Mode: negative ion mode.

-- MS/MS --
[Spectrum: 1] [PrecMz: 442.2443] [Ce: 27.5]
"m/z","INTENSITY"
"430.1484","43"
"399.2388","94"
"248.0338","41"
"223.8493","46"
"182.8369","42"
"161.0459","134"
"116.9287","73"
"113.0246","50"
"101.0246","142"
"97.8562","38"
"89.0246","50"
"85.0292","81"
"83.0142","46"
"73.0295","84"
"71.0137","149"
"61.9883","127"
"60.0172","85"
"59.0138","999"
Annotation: Best ion formula, uncertain: C22H36NO8-. Confidence 0.80.
Peak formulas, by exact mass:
  59.0138 C2H3O2-
  71.0137 C3H3O2-
  73.0295 C3H5O2-
  83.0142 C4H3O2-
  85.0292 C4H5O2-
  89.0246 C3H5O3-
  101.0246 C4H5O3-
  113.0246 C5H5O3-
  161.0459 C6H9O5-
  399.2388 C21H35O7- (HNCO lost)

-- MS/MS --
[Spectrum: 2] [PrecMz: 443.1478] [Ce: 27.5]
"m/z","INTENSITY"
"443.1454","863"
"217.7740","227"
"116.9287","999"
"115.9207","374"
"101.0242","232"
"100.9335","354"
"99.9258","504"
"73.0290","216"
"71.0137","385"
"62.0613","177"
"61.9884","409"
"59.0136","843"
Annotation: Fragments with one fitting formula: 101.0242 C4H5O3-, 71.0137 C3H3O2-, 62.0613 C2H8NO-, 59.0136 C2H3O2-.

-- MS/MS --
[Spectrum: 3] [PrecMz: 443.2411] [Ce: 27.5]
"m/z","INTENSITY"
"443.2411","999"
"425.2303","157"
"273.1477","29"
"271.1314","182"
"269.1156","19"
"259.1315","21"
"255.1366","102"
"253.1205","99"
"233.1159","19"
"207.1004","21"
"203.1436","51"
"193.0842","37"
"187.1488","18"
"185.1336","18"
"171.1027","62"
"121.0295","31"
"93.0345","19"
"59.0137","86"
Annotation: Neutral losses: H2O to 425.2303. Fragments with one fitting formula: 171.1027 C9H15O3-, 93.0345 C6H5O-, 59.0137 C2H3O2-.

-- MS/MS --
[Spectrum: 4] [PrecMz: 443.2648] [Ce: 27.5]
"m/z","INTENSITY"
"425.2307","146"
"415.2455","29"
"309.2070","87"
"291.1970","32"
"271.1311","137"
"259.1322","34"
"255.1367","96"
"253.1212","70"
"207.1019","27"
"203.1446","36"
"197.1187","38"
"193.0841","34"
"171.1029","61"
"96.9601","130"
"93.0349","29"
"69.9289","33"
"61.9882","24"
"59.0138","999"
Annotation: Best ion formula, uncertain: C23H39O8-. Confidence 0.83.
Peak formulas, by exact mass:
  59.0138 C2H3O2-
  171.1029 C9H15O3-
  309.2070 C18H29O4-

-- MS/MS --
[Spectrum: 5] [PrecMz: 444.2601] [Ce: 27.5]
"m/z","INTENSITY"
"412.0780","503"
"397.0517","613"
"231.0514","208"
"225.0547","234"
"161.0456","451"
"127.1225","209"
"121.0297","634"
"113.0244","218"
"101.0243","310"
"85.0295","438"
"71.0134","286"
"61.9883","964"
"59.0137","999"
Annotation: Best ion formula, uncertain: C22H38NO8-. Confidence 0.72.
Peak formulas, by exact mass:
  59.0137 C2H3O2-
  71.0134 C3H3O2-
  85.0295 C4H5O2-
  101.0243 C4H5O3-
  113.0244 C5H5O3-
  121.0297 C7H5O2-
  161.0456 C6H9O5-
  231.0514 C9H11O7-

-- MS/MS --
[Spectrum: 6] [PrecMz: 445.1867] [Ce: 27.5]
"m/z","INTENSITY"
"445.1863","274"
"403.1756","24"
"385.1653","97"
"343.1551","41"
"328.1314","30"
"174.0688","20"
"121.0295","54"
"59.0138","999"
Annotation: Tentatively COc1cc(CC(COC(C)=O)C(COC(C)=O)Cc2ccc(O)c(OC)c2)ccc1O or a related isomer (C24H30O8, [M-H]-). Confidence 0.51.
Possible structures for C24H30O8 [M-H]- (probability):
  COc1cc(CC(COC(C)=O)C(COC(C)=O)Cc2ccc(O)c(OC)c2)ccc1O (0.39)
  other (0.61)
Peak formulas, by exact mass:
  59.0138 C2H3O2-
  121.0295 C7H5O2-
  343.1551 C20H23O5-
  385.1653 C22H25O6- (C2H4O2 lost)
  445.1863 C24H29O8- (precursor)

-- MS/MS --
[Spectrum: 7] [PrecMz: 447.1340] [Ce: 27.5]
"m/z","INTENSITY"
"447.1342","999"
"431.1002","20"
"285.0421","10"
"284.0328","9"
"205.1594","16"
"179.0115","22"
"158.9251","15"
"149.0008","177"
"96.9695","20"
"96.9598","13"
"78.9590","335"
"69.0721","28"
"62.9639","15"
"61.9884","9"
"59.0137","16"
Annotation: Best ion formula, uncertain: C19H29O8P2-. Confidence 0.57.
Possible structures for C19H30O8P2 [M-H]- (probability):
  CC(C)(C)c1ccc(OP2(=O)OCC3(COP(=O)(O)OC3)CO2)c(C(C)(C)C)c1 (0.47)
  other (0.53)
Peak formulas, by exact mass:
  59.0137 C2H3O2-
  78.9590 O3P-
  96.9695 H2O4P-
  149.0008 C4H6O4P-
  179.0115 C5H8O5P-
  205.1594 C14H21O-
  447.1342 C19H29O8P2- (precursor)

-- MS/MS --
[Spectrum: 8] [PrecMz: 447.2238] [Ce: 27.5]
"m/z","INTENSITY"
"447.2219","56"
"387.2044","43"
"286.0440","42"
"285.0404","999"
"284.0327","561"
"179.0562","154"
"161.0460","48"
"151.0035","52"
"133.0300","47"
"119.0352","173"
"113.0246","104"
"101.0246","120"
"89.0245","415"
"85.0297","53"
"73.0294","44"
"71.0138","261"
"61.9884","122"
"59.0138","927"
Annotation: The ion is C21H35O10-. Confidence 0.99.
Peak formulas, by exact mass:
  59.0138 C2H3O2-
  71.0138 C3H3O2-
  73.0294 C3H5O2-
  85.0297 C4H5O2-
  89.0245 C3H5O3-
  101.0246 C4H5O3-
  113.0246 C5H5O3-
  119.0352 C4H7O4-
  133.0300 C8H5O2-
  161.0460 C6H9O5-
  179.0562 C6H11O6-
  447.2219 C21H35O10- (precursor)

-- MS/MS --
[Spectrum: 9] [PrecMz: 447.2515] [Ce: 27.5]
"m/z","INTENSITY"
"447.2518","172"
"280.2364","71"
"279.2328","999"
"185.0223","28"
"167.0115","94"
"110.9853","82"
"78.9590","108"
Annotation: Tentatively CCCCCC=CCC=CCCCCCCCC(=O)OCC(O)COP(=O)(O)OC or a related isomer (C22H41O7P, [M-H]-). Likely class: Glycerophospholipids. Confidence 0.55.
Possible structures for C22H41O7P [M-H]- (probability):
  CCCCCC=CCC=CCCCCCCCC(=O)OCC(O)COP(=O)(O)OC (0.55)
  CCCCCC=CCC=CCCCCCCCC(=O)OC(CO)COP(=O)(O)OC (in silico) (0.06)
  other (0.39)
Peak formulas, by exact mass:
  78.9590 O3P-
  110.9853 CH4O4P-
  167.0115 C4H8O5P-
  279.2328 C18H31O2-
  447.2518 C22H40O7P- (precursor)

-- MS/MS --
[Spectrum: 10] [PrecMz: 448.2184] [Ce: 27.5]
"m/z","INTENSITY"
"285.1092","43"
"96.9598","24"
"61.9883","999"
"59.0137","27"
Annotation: Candidate ion formulas, none certain: C20H34NO10- (55% of fragment height).

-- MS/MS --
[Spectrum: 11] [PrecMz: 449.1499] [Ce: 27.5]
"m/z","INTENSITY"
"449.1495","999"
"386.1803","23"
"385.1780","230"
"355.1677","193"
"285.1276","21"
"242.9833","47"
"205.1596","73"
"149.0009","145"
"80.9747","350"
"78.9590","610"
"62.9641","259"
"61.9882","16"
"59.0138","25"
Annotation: Likely formula C19H32O8P2 ([M-H]-, ion C19H31O8P2-). Confidence 0.72.
Peak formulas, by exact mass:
  59.0138 C2H3O2-
  78.9590 O3P-
  80.9747 H2O3P-
  149.0009 C4H6O4P-
  205.1596 C14H21O-
  242.9833 C5H9O7P2-
  355.1677 C18H28O5P- (CH3O3P lost)
  449.1495 C19H31O8P2- (precursor)

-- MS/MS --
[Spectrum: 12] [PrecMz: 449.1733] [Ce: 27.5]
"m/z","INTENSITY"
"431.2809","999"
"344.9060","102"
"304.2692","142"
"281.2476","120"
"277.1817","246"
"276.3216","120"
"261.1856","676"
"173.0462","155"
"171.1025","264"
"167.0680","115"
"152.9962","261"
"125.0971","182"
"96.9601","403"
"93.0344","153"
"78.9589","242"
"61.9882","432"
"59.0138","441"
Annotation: Fragments with one fitting formula: 173.0462 C7H9O5-, 171.1025 C9H15O3-, 125.0971 C8H13O-, 93.0344 C6H5O-, 59.0138 C2H3O2-. Often a marker: 93.0344 (phenolate); isomers are possible.

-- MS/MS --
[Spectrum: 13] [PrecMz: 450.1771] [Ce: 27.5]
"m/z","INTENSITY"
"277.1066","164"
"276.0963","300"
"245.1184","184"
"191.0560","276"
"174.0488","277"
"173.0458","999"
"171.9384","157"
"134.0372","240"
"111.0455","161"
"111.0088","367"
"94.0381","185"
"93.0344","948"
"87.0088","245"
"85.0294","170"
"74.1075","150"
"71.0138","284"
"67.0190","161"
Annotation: Fragments with one fitting formula: 173.0458 C7H9O5-, 111.0455 C6H7O2-, 111.0088 C5H3O3-, 93.0344 C6H5O-, 87.0088 C3H3O3-, 85.0294 C4H5O2-, 71.0138 C3H3O2-, 67.0190 C4H3O-. Often a marker: 93.0344 (phenolate); isomers are possible.

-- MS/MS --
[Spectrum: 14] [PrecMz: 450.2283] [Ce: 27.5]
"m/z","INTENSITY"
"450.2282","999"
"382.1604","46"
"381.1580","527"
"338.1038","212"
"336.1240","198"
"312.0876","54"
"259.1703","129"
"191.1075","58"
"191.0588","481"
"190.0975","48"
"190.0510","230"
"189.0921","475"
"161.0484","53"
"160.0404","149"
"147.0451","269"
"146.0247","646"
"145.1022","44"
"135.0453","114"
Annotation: Best ion formula, uncertain: C27H32NO5-. Confidence 0.75.
Peak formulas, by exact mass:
  135.0453 C8H7O2-
  145.1022 C11H13-
  147.0451 C9H7O2-
  160.0404 C9H6NO2-
  189.0921 C12H13O2-
  190.0510 C10H8NO3-
  191.0588 C10H9NO3-•
  191.1075 C12H15O2-
  259.1703 C17H23O2-
  312.0876 C17H14NO5-
  336.1240 C20H18NO4-
  338.1038 C19H16NO5-
  381.1580 C22H23NO5-•
  450.2282 C27H32NO5- (precursor)

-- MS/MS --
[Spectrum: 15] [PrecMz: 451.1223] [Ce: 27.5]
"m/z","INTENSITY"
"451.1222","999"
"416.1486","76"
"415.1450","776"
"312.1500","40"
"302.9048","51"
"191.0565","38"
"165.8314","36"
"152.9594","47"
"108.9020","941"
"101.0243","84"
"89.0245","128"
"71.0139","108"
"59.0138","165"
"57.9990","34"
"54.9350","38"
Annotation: Neutral losses: HCl to 415.1450. Fragments with one fitting formula: 101.0243 C4H5O3-, 89.0245 C3H5O3-, 71.0139 C3H3O2-, 59.0138 C2H3O2-.

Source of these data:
Organism listed for the study: Rostellularia procumbens
Instrument: Q Exactive
Data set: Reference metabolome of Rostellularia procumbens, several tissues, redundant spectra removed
